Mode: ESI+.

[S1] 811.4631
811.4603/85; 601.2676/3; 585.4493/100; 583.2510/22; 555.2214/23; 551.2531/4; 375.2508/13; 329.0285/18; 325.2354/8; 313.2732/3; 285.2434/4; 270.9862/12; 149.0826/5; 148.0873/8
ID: Small ions: 149.0826 C7H9N4+, 148.0873 C8H10N3+. It comes off at 785 s.

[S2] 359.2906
359.2893/8 (C19H39N2O4+ precursor); 341.2099/3; 341.1741/3; 323.2015/2; 299.1645/3; 226.2166/100 (C14H28NO+); 171.1168/2; 159.1170/2; 147.1171/3; 121.1012/3; 119.0857/3; 109.1014/2; 107.0857/3; 105.0702/2
ID: Likely formula C19H38N2O4 ([M+H]+, ion C19H39N2O4+). It comes off at 543 s.
Chance of each structure for C19H38N2O4 [M+H]+: 19% CCCCCCCCCCCC(=O)NCCN(CCO)CCC(=O)O; 6% CCCCCCCCCCCC(=O)NCCN(CCO)C(C)C(=O)O; 75% not listed

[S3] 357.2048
357.2056/100 (C20H30NaO4+ precursor); 339.1956/22; 321.2076/12; 311.2068/8; 295.2254/20; 145.1011/7; 133.1011/8; 131.0858/6 (C10H11+); 121.1016/9; 119.0855/8 (C9H11+); 109.1009/11 (C8H13+); 107.0856/8 (C8H11+); 95.0855/9 (C7H11+); 81.0702/6 (C6H9+)
ID: Likely formula C20H30O4 ([M+Na]+, ion C20H30NaO4+). It comes off at 568 s.

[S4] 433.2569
433.2560/100 (C23H38NaO6+ precursor); 389.2671/50 (C22H38NaO4+ (loss of CO2)); 159.1174/11 (C12H15+); 143.0706/12 (C7H11O3+); 133.1016/14; 121.1011/9; 119.0859/13 (C9H11+); 109.1013/13 (C8H13+); 107.0857/11 (C8H11+); 105.0702/9 (C8H9+); 95.0858/15 (C7H11+); 93.0702/11 (C7H9+); 85.0651/8 (C5H9O+); 81.0702/12 (C6H9+)
ID: Best ion formula, uncertain: C23H38NaO6+. Another ion of the same compound would help confirm this. It comes off at 625 s.

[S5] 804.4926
333.2422/23 (C21H33O3+); 285.2424/100 (C17H33O3+); 259.2051/26 (C18H27O+); 241.1958/31 (C18H25+); 211.2056/16 (C14H27O+); 184.0733/29 (C9H12O4+•); 175.1483/18 (C13H19+); 161.1324/30 (C12H17+); 133.1010/17; 119.0857/20 (C9H11+); 105.0698/17 (C8H9+); 95.0857/24 (C7H11+); 91.0546/17 (C7H7+); 81.0700/19 (C6H9+)
ID: Best ion formula, uncertain: C44H70NO12+. A better scan would help confirm this. It comes off at 647 s.

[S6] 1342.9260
663.5655/4; 663.4542/63; 663.3449/4; 607.3918/54; 551.3290/50; 495.2664/100 (C30H40O4P+); 439.2037/50 (C26H32O4P+); 383.1413/17 (C22H24O4P+); 327.0795/4 (C18H16O4P+)
ID: Likely Tris(2,4-di-tert-butylphenyl)phosphate, CC(C)(C)c1ccc(OP(=O)(Oc2ccc(C(C)(C)C)cc2C(C)(C)C)Oc2ccc(C(C)(C)C)cc2C(C)(C)C)c(C(C)(C)C)c1 (C42H63O4P, [2M+NH4]+). Another ion of the same compound would help confirm this. It comes off at 782 s.

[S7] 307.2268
307.2269/100 (C19H31O3+ precursor); 289.1799/86; 271.1697/52; 249.1483/53 (C15H21O3+ (loss of C4H10)); 195.1376/53 (C12H19O2+); 177.1272/57 (C12H17O+); 159.1172/55 (C12H15+); 145.1010/49; 133.1011/75; 121.1012/78; 119.0854/63 (C9H11+); 109.1013/71 (C8H13+); 107.0857/51 (C8H11+); 95.0855/62 (C7H11+)
ID: Ion formula C19H31O3+; adduct and structure open. It comes off at 588 s.

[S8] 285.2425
285.2434/100 (C17H33O3+ precursor); 229.2177/7; 211.2059/10 (C14H27O+ (loss of C3H6O2)); 137.1328/4 (C10H17+); 123.1169/8 (C9H15+); 111.1171/5 (C8H15+); 109.1013/21 (C8H13+); 103.0754/6 (C5H11O2+); 97.1015/7 (C7H13+); 95.0856/35 (C7H11+); 89.0599/4; 85.1013/19 (C6H13+); 83.0856/9 (C6H11+); 81.0702/19 (C6H9+)
ID: A weak lead: MG 14:0, C17H34O4, [M+H-H2O]+. It comes off at 676 s.

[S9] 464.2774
464.2782/100 (C27H39NNaO4+ precursor); 354.2044/10 (C20H29NNaO3+); 173.1328/10 (C13H17+); 159.1168/11 (C12H15+); 157.1022/9 (C12H13+); 149.0960/9 (C10H13O+); 145.1016/13; 137.0961/10 (C9H13O+); 119.0855/9 (C9H11+); 109.1013/17 (C8H13+); 107.0857/13 (C8H11+); 95.0858/10 (C7H11+); 93.0701/10 (C7H9+); 91.0542/9 (C7H7+)
ID: Best ion formula, uncertain: C27H39NNaO4+. Another ion of the same compound would help confirm this. It comes off at 565 s.

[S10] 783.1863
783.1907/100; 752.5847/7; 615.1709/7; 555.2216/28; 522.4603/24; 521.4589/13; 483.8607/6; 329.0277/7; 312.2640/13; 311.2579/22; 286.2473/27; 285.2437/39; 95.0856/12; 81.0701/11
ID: Small ions: 95.0856 C7H11+, 81.0701 C6H9+. It comes off at 758 s.

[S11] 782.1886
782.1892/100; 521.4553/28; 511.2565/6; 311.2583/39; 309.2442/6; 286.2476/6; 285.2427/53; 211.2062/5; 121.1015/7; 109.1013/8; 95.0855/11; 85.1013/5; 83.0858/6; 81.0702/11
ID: Small ions: 109.1013 C8H13+, 95.0855 C7H11+, 85.1013 C6H13+, 83.0858 C6H11+, 81.0702 C6H9+. It comes off at 758 s.

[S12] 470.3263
362.2336/17 (C21H32NO4+); 340.2599/59; 308.2582/10 (C19H34NO2+); 306.2416/16; 227.1756/100; 199.1805/76; 133.1013/13; 121.0649/15 (C8H9O+); 119.0853/9 (C9H11+); 109.1013/11 (C8H13+); 107.0856/12 (C8H11+); 105.0699/12 (C8H9+); 86.0965/66 (C5H12N+); 84.0809/32 (C5H10N+)
ID: Best ion formula, uncertain: C29H44NO4+. It comes off at 567 s.

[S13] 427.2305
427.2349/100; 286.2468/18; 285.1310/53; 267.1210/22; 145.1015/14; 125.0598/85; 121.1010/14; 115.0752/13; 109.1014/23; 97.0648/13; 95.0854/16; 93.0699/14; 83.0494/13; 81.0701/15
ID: Formula candidates: C26H35O3S+ (95% of fragment height); C20H36NaO8+ (95% of fragment height). Small ions: 125.0598 C7H9O2+, 115.0752 C6H11O2+, 109.1014 C8H13+, 97.0648 C6H9O+, 95.0854 C7H11+, 93.0699 C7H9+, 83.0494 C5H7O+, 81.0701 C6H9+. It comes off at 580 s.

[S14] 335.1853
335.1840/60 (C19H27O5+ precursor); 317.2111/100; 299.1992/47; 159.1170/42 (C12H15+); 145.1011/37; 133.1013/40; 121.1014/55; 119.0856/41 (C9H11+); 109.1015/44 (C8H13+); 107.0856/65 (C8H11+); 105.0700/45 (C8H9+); 95.0857/64 (C7H11+); 93.0701/42 (C7H9+); 81.0702/39 (C6H9+)
ID: Ion formula C19H27O5+; adduct and structure open. A better scan would help confirm this. It comes off at 586 s.

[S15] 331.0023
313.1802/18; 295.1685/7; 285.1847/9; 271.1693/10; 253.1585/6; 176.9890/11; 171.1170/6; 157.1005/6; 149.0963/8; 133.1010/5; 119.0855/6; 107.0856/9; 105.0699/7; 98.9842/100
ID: Small ions: 119.0855 C9H11+, 107.0856 C8H11+, 105.0699 C8H9+. It comes off at 562 s.

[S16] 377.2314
377.2306/100 (C22H33O5+ precursor); 333.2420/9 (C21H33O3+ (loss of CO2)); 315.2284/15; 171.1170/9 (C13H15+); 159.1170/9 (C12H15+); 133.1015/11; 121.1014/10; 119.0859/11 (C9H11+); 109.1014/14 (C8H13+); 107.0856/15 (C8H11+); 105.0700/12 (C8H9+); 95.0857/12 (C7H11+); 93.0700/12 (C7H9+); 81.0699/12 (C6H9+)
ID: Best ion formula, uncertain: C22H33O5+. A better scan would help confirm this. It comes off at 596 s.

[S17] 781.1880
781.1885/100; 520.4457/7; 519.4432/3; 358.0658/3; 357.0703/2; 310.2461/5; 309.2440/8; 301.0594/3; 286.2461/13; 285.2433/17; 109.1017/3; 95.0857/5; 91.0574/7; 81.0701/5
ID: Small ions: 109.1017 C8H13+, 95.0857 C7H11+, 81.0701 C6H9+. It comes off at 757 s.

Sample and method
Source given for the study: environmental samples
Instrument: Q Exactive
Sample metadata: material: dissolved organic matter from seawater (PPL extract); method: C18 reverse phase, Q Exactive, positive ESI; extract: solid phase extraction (PPL), methanol
Study: Lab ETNP 2017 and 2018
Keywords: DOM, marine metabolomes
